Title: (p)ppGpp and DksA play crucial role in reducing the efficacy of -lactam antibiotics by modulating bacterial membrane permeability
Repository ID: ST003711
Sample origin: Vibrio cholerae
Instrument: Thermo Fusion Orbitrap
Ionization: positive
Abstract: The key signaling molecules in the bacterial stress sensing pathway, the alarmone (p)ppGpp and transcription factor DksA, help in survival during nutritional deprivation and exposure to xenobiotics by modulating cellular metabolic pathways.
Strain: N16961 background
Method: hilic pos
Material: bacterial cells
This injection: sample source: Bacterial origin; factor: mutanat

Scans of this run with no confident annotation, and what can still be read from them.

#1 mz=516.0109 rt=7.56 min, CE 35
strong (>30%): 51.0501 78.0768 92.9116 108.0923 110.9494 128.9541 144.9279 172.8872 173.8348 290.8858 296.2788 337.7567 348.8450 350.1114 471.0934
Likely inorganic or metal-containing ion. Confidence 0.65.

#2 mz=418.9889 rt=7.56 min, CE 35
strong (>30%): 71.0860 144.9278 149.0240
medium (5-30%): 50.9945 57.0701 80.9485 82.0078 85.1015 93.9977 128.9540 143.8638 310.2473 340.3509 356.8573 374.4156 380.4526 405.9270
No annotation. The spectrum may be mixed.

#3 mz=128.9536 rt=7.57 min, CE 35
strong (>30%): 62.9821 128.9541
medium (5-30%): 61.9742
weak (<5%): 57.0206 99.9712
Likely inorganic or metal-containing ion. Confidence 0.65.
